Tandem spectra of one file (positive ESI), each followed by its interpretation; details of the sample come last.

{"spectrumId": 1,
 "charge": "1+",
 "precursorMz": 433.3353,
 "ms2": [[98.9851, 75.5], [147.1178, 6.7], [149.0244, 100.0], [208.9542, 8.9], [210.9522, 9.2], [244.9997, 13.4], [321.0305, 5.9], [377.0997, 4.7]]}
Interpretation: Fragments with one fitting formula: 149.0244 C8H5O3+, 147.1178 C11H15+. No formula scored well. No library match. Eluted at 4573 s.

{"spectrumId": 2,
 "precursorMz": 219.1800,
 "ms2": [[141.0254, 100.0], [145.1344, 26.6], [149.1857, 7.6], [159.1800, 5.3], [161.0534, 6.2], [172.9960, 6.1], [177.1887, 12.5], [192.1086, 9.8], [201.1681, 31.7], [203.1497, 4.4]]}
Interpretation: Losses from the precursor: H2O to 201.1681. No formula scored well. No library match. Eluted at 4577 s.

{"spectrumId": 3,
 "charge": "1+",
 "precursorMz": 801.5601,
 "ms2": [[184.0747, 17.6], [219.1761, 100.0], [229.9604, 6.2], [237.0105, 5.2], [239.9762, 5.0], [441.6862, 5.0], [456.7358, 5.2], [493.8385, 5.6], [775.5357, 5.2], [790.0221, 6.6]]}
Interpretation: [M+NH4]+ of C48H69N3O6; best candidate, uncertain: Irganox 3114, CC(C)(C)c1cc(Cn2c(=O)n(Cc3cc(C(C)(C)C)c(O)c(C(C)(C)C)c3)c(=O)n(Cc3cc(C(C)(C)C)c(O)c(C(C)(C)C)c3)c2=O)cc(C(C)(C)C)c1O. Confidence 0.56. Eluted at 4578 s.
Structure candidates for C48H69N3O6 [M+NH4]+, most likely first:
  Irganox 3114, CC(C)(C)c1cc(Cn2c(=O)n(Cc3cc(C(C)(C)C)c(O)c(C(C)(C)C)c3)c(=O)n(Cc3cc(C(C)(C)C)c(O)c(C(C)(C)C)c3)c2=O)cc(C(C)(C)C)c1O, p=0.56
  something else, p=0.44
Peak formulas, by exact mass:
  184.0747: C9H12O4+•
  219.1761: C15H23O+

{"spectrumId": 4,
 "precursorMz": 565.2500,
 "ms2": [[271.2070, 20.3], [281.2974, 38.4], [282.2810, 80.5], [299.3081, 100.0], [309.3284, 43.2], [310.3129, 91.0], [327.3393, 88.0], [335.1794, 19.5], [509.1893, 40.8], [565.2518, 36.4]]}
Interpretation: No formula scored well. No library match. Eluted at 4639 s.

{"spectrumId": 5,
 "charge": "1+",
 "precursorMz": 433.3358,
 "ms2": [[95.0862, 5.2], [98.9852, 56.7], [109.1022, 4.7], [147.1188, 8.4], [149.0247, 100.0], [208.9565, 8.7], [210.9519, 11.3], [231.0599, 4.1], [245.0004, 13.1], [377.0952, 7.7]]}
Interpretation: Tentative composition C27H45O4+. Confidence 0.58. Eluted at 4641 s.
Structure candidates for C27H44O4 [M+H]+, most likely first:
  2-O-decyl 1-O-nonyl benzene-1,2-dicarboxylate, CCCCCCCCCCOC(=O)c1ccccc1C(=O)OCCCCCCCCC, p=0.16
  something else, p=0.84
Peak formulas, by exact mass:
  95.0862: C7H11+
  109.1022: C8H13+
  147.1188: C11H15+
  149.0247: C8H5O3+

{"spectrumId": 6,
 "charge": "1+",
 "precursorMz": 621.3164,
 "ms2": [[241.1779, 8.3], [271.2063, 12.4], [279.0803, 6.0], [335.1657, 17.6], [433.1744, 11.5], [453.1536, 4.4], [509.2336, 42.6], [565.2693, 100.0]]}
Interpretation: Composition C33H51O7P2+; not identified further. A better scan would help confirm this. Eluted at 4663 s.

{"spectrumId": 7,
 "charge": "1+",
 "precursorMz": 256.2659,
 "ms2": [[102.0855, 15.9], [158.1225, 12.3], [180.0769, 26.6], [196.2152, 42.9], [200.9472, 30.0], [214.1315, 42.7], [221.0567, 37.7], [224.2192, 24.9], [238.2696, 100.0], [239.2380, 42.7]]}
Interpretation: Composition C16H34NO+; not identified further. Much of the strong signal is not assigned to this ion. Eluted at 4716 s.

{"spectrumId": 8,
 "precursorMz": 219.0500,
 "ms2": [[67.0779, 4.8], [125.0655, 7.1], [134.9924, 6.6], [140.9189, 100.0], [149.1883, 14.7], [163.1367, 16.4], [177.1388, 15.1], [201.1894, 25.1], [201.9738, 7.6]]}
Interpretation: Tentative composition C12H11O2S+. A better scan would help confirm this. Much of the strong signal is not assigned to this ion. Eluted at 4756 s.

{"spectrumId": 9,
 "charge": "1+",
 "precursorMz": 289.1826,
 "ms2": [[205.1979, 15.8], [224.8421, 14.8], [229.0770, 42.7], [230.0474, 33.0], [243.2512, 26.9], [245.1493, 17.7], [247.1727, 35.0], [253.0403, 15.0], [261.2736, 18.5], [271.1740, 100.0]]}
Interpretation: C18H25O3+; most likely C18H24O3 as [M+H]+. No structure assigned. Much of the strong signal is not assigned to this ion. Eluted at 4758 s.

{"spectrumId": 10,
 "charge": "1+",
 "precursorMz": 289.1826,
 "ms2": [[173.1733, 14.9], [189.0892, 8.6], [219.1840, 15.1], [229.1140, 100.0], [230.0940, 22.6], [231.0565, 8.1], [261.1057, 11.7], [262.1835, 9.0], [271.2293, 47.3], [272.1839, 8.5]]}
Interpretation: Tentative composition C18H25O3+. A better scan would help confirm this. Much of the strong signal is not assigned to this ion. Eluted at 4759 s.

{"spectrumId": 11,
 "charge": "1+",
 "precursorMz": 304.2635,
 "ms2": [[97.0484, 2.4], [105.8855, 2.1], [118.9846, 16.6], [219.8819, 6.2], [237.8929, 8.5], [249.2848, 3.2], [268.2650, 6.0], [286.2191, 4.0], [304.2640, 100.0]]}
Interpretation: Tentative composition C18H35NNaO+. Another ion of the same compound would help confirm this. Eluted at 4759 s.

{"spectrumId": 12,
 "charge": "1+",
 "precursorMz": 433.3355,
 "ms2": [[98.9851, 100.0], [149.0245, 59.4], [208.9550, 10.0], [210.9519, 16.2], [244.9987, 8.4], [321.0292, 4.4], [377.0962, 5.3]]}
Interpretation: Tentative composition C27H45O4+. Much of the strong signal is not assigned to this ion. Eluted at 4771 s.

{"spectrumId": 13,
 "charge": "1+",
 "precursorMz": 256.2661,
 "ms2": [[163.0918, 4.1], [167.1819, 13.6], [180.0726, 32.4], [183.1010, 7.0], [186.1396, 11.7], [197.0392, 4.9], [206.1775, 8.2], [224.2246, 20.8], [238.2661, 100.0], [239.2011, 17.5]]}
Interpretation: Tentative composition C16H34NO+. Much of the strong signal is not assigned to this ion. Eluted at 4783 s.

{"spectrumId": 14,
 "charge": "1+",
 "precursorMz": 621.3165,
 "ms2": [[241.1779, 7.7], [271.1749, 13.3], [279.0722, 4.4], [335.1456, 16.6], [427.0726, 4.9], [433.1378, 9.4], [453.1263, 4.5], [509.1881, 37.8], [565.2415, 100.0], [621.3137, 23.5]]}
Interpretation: Composition C33H51O7P2+; not identified further. A better scan would help confirm this. Much of the strong signal is not assigned to this ion. Eluted at 4797 s.

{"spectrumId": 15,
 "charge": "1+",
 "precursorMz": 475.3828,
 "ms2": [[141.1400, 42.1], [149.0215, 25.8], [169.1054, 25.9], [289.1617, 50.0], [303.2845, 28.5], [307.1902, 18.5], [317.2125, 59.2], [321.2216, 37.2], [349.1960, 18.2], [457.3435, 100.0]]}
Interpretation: Tentative composition C30H51O4+. Much of the strong signal is not assigned to this ion. Eluted at 4809 s.

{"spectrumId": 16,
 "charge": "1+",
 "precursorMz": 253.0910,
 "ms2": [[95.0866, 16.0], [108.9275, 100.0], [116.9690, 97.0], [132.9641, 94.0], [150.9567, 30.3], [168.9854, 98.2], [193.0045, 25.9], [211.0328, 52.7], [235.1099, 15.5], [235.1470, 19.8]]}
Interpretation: Fragments with one fitting formula: 95.0866 C7H11+. No formula scored well. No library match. Eluted at 4809 s.

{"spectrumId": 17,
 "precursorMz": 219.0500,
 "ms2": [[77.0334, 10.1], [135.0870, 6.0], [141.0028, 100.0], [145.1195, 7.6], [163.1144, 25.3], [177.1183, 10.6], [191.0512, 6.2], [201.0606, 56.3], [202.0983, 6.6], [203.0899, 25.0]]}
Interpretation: Tentative composition C12H11O2S+. A better scan would help confirm this. Much of the strong signal is not assigned to this ion. Eluted at 4825 s.

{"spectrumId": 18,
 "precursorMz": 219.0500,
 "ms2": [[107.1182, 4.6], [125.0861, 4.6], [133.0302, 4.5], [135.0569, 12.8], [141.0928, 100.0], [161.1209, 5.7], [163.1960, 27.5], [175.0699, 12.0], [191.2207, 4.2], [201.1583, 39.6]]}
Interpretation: Tentative composition C12H11O2S+. A better scan would help confirm this. Much of the strong signal is not assigned to this ion. Eluted at 4826 s.

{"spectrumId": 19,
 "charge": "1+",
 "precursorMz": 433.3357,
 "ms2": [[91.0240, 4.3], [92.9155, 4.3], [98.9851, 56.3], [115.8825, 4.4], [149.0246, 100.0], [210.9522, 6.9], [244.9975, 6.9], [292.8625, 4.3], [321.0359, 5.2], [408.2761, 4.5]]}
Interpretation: Tentative composition C27H45O4+. Confidence 0.58. Eluted at 4838 s.
Structure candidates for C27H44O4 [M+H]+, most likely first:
  2-O-decyl 1-O-nonyl benzene-1,2-dicarboxylate, CCCCCCCCCCOC(=O)c1ccccc1C(=O)OCCCCCCCCC, p=0.16
  something else, p=0.84
Peak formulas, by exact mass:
  149.0246: C8H5O3+

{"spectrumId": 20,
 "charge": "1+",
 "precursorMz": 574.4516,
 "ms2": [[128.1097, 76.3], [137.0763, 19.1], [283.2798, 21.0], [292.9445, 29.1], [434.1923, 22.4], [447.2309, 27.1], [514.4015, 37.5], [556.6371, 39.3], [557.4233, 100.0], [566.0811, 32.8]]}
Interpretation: Tentative composition C35H60NO5+. Eluted at 4860 s.

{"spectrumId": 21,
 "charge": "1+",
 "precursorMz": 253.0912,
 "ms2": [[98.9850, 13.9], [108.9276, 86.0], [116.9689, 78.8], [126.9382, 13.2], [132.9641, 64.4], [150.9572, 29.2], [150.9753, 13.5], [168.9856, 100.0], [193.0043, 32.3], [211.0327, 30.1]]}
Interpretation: No formula scored well. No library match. Eluted at 4874 s.

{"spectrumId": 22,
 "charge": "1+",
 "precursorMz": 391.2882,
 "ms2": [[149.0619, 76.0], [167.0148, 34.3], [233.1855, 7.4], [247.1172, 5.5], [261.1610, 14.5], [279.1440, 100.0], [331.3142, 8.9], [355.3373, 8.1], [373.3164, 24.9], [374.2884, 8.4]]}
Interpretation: Tentative composition C24H39O4+. Much of the strong signal is not assigned to this ion. Eluted at 4884 s.

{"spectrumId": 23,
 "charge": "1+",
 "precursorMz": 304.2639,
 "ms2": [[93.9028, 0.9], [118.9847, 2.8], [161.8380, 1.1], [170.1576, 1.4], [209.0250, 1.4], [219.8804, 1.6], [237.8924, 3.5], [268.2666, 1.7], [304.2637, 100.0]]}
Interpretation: Composition C18H35NNaO+; not identified further. Another ion of the same compound would help confirm this. Eluted at 4890 s.

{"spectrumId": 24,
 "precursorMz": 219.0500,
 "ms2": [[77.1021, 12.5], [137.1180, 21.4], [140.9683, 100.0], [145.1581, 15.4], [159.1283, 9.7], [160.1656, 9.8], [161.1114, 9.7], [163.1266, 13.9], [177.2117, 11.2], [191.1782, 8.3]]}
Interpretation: Tentative composition C12H11O2S+. A better scan would help confirm this. Much of the strong signal is not assigned to this ion. Eluted at 4893 s.

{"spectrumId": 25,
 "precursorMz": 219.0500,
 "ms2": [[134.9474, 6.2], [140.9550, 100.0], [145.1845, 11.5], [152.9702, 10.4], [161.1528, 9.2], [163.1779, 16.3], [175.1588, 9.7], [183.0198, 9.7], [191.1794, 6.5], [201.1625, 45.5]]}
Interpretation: Tentative composition C12H11O2S+. A better scan would help confirm this. Much of the strong signal is not assigned to this ion. Eluted at 4894 s.

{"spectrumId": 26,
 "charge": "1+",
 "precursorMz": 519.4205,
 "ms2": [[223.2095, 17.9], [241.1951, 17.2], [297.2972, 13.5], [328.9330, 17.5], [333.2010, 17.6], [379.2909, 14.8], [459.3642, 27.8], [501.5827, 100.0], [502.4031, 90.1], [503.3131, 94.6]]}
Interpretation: No formula scored well. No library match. Eluted at 4903 s.

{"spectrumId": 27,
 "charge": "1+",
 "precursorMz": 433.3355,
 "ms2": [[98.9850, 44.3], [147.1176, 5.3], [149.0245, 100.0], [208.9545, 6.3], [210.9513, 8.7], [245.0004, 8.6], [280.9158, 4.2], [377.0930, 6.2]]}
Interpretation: Tentative composition C27H45O4+. Confidence 0.58. Eluted at 4906 s.
Structure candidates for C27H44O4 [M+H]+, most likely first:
  2-O-decyl 1-O-nonyl benzene-1,2-dicarboxylate, CCCCCCCCCCOC(=O)c1ccccc1C(=O)OCCCCCCCCC, p=0.16
  something else, p=0.84
Peak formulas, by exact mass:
  147.1176: C11H15+
  149.0245: C8H5O3+

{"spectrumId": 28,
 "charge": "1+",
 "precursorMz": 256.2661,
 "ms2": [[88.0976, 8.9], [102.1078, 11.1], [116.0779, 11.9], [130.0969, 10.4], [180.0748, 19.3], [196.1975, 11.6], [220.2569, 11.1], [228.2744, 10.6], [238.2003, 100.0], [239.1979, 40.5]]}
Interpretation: Tentative composition C16H34NO+. Much of the strong signal is not assigned to this ion. Eluted at 4918 s.

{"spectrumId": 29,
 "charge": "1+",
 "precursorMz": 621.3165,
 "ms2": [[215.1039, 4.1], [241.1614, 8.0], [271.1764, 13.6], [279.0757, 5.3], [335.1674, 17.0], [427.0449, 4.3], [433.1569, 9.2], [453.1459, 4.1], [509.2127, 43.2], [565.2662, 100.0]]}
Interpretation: Composition C33H51O7P2+; not identified further. A better scan would help confirm this. Eluted at 4933 s.

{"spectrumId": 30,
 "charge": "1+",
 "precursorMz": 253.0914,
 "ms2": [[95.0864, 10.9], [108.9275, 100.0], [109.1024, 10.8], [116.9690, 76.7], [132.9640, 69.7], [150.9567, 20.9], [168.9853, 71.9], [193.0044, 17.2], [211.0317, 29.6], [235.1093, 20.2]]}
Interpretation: Fragments with one fitting formula: 109.1024 C8H13+, 95.0864 C7H11+. No formula scored well. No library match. Eluted at 4941 s.

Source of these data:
Sample origin: Mus musculus
Acquired on: LTQ Orbitrap Velos
Preparation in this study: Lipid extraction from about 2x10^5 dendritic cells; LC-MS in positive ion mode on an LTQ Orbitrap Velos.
Time: 24 h
Treatment: mock inoculum
Material: dendritic cells
Method: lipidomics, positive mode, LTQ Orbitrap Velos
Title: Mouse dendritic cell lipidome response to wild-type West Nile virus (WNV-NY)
